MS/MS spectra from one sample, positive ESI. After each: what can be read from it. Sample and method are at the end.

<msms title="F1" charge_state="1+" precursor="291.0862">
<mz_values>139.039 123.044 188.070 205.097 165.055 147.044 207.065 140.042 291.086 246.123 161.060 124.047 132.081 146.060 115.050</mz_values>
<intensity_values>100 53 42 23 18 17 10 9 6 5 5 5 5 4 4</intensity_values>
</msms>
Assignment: [M+H]+ of C15H14O6, probably epicatechin, Oc1cc(O)c2c(c1)OC(c1ccc(O)c(O)c1)C(O)C2. Retention 1.6 min.
Assigned peaks: 291.086: C15H15O6+ precursor | 207.065: C11H11O4+ | 165.055: C9H9O3+ | 161.060: C10H9O2+ | 147.044: C9H7O2+ | 139.039: C7H7O3+ | 123.044: C7H7O2+
Ranked candidates for C15H14O6 [M+H]+: epicatechin, Oc1cc(O)c2c(c1)OC(c1ccc(O)c(O)c1)C(O)C2: 81% | none of these: 19%

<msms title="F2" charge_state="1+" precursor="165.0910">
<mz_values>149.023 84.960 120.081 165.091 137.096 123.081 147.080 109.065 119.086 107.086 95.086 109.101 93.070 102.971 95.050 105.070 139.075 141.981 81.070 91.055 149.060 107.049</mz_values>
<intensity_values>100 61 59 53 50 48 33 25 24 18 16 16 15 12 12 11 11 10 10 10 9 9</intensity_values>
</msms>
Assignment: Losses from the precursor: H2O to 147.080, CO to 137.096, C2H2O to 123.081, CH2O2 to 119.086. By mass alone: 137.096 C9H13O+, 123.081 C8H11O+, 120.081 C8H10N+, 119.086 C9H11+, 109.101 C8H13+, 109.065 C7H9O+, 107.086 C8H11+, 107.049 C7H7O+, 105.070 C8H9+, 95.086 C7H11+, 95.050 C6H7O+, 93.070 C7H9+, 91.055 C7H7+, 81.070 C6H9+. Retention 1.7 min.

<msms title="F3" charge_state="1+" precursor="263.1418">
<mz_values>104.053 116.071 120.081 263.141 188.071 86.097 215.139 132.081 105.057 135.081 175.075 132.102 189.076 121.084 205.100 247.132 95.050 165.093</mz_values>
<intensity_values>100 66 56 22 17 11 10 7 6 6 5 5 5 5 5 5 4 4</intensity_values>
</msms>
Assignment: Ranked ion formulas (unconfirmed): C11H23N2O3S+ (75% of fragment height). The first would be C11H22N2O3S as [M+H]+. Assuming C11H23N2O3S+: main product ions: 215.139 C10H19N2O3+, 205.100 C8H17N2O2S+, 135.081 C9H11O+, 132.102 C6H14NO2+, 132.081 C9H10N+, 120.081 C8H10N+, 116.071 C5H10NO2+, 104.053 C4H10NS+, 95.050 C6H7O+, 86.097 C5H12N+. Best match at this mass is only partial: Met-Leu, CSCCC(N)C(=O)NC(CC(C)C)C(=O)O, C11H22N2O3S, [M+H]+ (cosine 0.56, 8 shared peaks). Retention 1.7 min.

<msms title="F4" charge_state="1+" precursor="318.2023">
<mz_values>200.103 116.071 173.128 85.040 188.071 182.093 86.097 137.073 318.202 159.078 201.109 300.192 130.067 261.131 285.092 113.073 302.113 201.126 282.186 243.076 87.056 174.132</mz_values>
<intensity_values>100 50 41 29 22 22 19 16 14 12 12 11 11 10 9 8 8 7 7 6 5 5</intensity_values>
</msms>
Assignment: Tentative composition C14H28N3O5+. Retention 1.7 min.
Assigned peaks: 318.202: C14H28N3O5+ precursor | 300.192: C14H26N3O4+ | 200.103: C8H14N3O3+ | 173.128: C8H17N2O2+ | 159.078: C9H9N3+• | 116.071: C5H10NO2+ | 87.056: C3H7N2O+ | 86.097: C5H12N+ | 85.040: C3H5N2O+

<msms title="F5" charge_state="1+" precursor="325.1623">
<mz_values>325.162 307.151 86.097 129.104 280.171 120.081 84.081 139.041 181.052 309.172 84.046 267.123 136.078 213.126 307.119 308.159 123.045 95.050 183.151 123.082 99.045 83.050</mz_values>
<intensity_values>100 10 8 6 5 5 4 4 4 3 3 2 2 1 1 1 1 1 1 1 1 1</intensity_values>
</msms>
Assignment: Losses from the precursor: H2O to 307.151. By mass alone: 120.081 C8H10N+, 86.097 C5H12N+, 84.081 C5H10N+. Retention 1.7 min.

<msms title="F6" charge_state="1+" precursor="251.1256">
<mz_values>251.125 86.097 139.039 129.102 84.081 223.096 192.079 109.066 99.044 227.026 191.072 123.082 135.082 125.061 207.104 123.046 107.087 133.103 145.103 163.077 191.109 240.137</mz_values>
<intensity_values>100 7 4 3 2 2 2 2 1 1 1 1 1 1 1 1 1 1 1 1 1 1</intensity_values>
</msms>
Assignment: By mass alone: 129.102 C6H13N2O+, 99.044 C5H7O2+, 86.097 C5H12N+, 84.081 C5H10N+. Retention 1.7 min.

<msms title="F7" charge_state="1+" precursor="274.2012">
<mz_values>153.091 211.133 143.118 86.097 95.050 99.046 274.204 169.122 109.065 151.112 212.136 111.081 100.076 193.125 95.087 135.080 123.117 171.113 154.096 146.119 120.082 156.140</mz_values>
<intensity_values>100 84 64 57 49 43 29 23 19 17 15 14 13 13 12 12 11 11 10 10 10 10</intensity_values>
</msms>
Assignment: Tentative composition C14H28NO4+. Retention 1.9 min.

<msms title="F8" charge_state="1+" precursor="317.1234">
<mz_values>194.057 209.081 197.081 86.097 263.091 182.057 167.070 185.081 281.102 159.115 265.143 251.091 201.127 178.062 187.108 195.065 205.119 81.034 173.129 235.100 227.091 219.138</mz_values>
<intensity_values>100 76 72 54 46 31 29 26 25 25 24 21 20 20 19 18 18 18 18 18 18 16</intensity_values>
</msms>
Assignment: Losses from the precursor: 2 H2O to 281.102, 3 H2O to 263.091, C5H8O4 to 185.081. By mass alone: 86.097 C5H12N+, 81.034 C5H5O+. Retention 1.9 min.

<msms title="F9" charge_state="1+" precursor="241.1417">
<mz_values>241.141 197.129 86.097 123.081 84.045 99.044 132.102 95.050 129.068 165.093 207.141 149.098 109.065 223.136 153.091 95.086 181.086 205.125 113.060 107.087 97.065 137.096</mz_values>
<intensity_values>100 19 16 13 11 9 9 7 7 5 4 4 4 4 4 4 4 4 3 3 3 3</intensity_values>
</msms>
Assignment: By mass alone: 137.096 C9H13O+, 132.102 C6H14NO2+, 123.081 C8H11O+, 113.060 C6H9O2+, 86.097 C5H12N+. Retention 1.9 min.

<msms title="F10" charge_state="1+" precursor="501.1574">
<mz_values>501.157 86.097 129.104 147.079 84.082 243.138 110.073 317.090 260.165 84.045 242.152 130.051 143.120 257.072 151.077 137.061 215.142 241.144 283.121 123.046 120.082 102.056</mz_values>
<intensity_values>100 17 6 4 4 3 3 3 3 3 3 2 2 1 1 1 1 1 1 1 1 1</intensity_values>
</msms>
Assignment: By mass alone: 86.097 C5H12N+. Retention 2.0 min.

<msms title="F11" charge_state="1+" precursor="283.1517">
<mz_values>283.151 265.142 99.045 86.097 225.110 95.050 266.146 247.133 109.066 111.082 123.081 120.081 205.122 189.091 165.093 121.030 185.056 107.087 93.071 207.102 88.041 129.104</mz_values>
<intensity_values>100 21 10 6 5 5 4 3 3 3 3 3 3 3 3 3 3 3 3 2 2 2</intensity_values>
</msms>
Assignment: Losses from the precursor: H2O to 265.142. By mass alone: 120.081 C8H10N+, 99.045 C5H7O2+, 93.071 C7H9+, 86.097 C5H12N+. Retention 2.0 min.

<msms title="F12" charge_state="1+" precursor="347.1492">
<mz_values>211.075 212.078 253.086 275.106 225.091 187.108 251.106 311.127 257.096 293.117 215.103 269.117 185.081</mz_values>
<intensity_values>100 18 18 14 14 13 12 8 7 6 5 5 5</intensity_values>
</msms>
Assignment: [M+H]+ of C19H22O6; a weak lead is Oc1ccc2cc1-c1cc(ccc1O)CC(O)C(O)CC(O)C(O)C2 or something close to it. Retention 2.0 min.
Assigned peaks: 311.127: C19H19O4+ | 293.117: C19H17O3+ | 275.106: C19H15O2+ | 269.117: C17H17O3+ | 257.096: C19H13O+ | 253.086: C16H13O3+ | 251.106: C17H15O2+ | 225.091: C15H13O2+ | 211.075: C14H11O2+ | 185.081: C9H13O4+
Ranked candidates for C19H22O6 [M+H]+: Oc1ccc2cc1-c1cc(ccc1O)CC(O)C(O)CC(O)C(O)C2: 35% | Oc1ccc2cc1-c1cc(ccc1O)CC(O)C(O)C(O)CC(O)C2: 11% | none of these: 54%

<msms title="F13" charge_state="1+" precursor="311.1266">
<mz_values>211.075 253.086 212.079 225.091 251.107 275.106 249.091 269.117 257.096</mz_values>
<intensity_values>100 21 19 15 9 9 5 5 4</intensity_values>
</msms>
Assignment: Ranked ion formulas (unconfirmed): C11H23N2O6S+ (90% of fragment height); C19H19O4+ (75% of fragment height). The first would be C11H22N2O6S as [M+H]+. Assuming C11H23N2O6S+: main product ions: 275.106 C11H19N2O4S+, 269.117 C9H21N2O5S+, 257.096 C11H17N2O3S+, 253.086 C8H17N2O5S+, 251.107 C9H19N2O4S+, 249.091 C9H17N2O4S+, 225.091 C7H17N2O4S+, 211.075 C6H15N2O4S+. Retention 2.0 min.

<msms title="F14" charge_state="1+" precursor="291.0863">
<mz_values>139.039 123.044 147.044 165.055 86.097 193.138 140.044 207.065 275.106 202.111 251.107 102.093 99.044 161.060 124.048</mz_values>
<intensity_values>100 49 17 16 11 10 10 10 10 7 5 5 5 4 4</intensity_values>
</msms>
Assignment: By mass alone: 139.039 C7H7O3+, 123.044 C7H7O2+, 86.097 C5H12N+. Retention 2.0 min.

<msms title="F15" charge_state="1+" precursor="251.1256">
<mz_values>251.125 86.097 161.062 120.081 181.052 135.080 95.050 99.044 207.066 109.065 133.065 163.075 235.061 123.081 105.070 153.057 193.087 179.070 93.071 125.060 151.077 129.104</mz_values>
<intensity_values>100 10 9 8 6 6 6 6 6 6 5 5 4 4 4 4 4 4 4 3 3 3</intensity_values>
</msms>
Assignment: By mass alone: 125.060 C7H9O2+, 123.081 C8H11O+, 120.081 C8H10N+, 109.065 C7H9O+, 99.044 C5H7O2+, 95.050 C6H7O+, 86.097 C5H12N+. Retention 2.0 min.

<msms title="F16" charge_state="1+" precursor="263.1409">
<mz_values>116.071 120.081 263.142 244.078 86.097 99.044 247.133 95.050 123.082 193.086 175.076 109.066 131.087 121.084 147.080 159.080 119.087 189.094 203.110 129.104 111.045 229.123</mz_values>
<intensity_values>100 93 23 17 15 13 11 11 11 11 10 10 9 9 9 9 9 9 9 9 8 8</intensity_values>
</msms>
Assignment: By mass alone: 120.081 C8H10N+, 116.071 C5H10NO2+, 111.045 C6H7O2+, 99.044 C5H7O2+, 95.050 C6H7O+, 86.097 C5H12N+. Retention 2.1 min.

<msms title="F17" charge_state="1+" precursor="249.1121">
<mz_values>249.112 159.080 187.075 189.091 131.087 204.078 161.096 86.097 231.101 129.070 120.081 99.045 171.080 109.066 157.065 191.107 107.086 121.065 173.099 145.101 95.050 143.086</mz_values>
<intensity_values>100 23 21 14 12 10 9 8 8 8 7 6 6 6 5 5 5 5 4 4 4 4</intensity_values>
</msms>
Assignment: Losses from the precursor: H2O to 231.101, C2H4O2 to 189.091. By mass alone: 145.101 C11H13+, 143.086 C11H11+, 129.070 C10H9+, 121.065 C8H9O+, 120.081 C8H10N+, 107.086 C8H11+, 99.045 C5H7O2+, 95.050 C6H7O+, 86.097 C5H12N+. Retention 2.1 min.

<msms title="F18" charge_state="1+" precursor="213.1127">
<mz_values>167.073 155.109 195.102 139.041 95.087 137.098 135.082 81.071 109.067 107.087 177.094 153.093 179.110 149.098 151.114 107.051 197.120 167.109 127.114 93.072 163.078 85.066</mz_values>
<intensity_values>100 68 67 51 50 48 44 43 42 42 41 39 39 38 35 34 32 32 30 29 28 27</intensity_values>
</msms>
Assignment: Losses from the precursor: H2O to 195.102, C5H8O4 to 81.071. Retention 2.1 min.

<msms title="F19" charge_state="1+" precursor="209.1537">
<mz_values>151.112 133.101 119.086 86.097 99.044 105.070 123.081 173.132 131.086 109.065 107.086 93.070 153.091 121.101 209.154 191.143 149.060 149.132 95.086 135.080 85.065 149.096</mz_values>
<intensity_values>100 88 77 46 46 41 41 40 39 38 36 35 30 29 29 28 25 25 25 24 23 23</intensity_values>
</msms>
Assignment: Losses from the precursor: H2O to 191.143, 2 H2O to 173.132, C4H8 to 153.091, C2H4O2 to 149.132. By mass alone: 149.132 C11H17+, 133.101 C10H13+, 123.081 C8H11O+, 121.101 C9H13+, 119.086 C9H11+, 109.065 C7H9O+, 107.086 C8H11+, 105.070 C8H9+, 99.044 C5H7O2+, 95.086 C7H11+, 93.070 C7H9+, 86.097 C5H12N+, 85.065 C5H9O+. Retention 2.1 min.

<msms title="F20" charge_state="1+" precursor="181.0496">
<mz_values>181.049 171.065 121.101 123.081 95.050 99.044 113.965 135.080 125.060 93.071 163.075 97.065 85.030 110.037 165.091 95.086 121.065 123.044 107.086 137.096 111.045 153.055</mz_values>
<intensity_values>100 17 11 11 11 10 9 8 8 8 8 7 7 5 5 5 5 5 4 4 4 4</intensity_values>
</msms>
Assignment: Composition C9H9O4+; not identified further. Retention 2.2 min.

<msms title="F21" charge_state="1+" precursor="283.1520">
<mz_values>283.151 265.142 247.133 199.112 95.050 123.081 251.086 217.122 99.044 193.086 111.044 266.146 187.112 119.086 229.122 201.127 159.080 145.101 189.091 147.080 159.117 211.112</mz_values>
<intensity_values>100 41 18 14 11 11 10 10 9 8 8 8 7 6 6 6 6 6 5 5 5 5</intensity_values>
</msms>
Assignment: Ion C13H24NaO5+, likely [M+Na]+ of C13H24O5; structure open. This scan alone may not settle the call. Retention 2.2 min.
Assigned peaks: 283.151: C13H24NaO5+ precursor | 265.142: C13H22NaO4+ | 187.112: C13H15O+ | 159.117: C12H15+ | 159.080: C11H11O+ | 147.080: C10H11O+ | 145.101: C11H13+ | 123.081: C8H11O+ | 119.086: C9H11+ | 111.044: C6H7O2+ | 99.044: C5H7O2+ | 95.050: C6H7O+

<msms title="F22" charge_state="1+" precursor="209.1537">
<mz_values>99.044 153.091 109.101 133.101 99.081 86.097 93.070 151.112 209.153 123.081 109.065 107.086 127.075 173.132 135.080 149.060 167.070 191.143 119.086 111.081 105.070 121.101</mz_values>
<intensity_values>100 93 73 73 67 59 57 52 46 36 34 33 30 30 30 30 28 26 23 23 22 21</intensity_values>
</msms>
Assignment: Losses from the precursor: H2O to 191.143, 2 H2O to 173.132, C4H8 to 153.091. By mass alone: 133.101 C10H13+, 127.075 C7H11O2+, 123.081 C8H11O+, 121.101 C9H13+, 119.086 C9H11+, 111.081 C7H11O+, 109.101 C8H13+, 109.065 C7H9O+, 107.086 C8H11+, 105.070 C8H9+, 99.081 C6H11O+, 99.044 C5H7O2+, 93.070 C7H9+, 86.097 C5H12N+. Retention 2.2 min.

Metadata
Organism: Homo sapiens
Instrument: Q Exactive
Study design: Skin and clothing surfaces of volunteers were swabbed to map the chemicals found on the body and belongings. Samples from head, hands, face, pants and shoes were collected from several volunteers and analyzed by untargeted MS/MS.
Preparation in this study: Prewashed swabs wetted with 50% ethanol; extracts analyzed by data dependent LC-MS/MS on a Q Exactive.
Material: skin and surface swab
Extract: 50% ethanol swab
Dataset: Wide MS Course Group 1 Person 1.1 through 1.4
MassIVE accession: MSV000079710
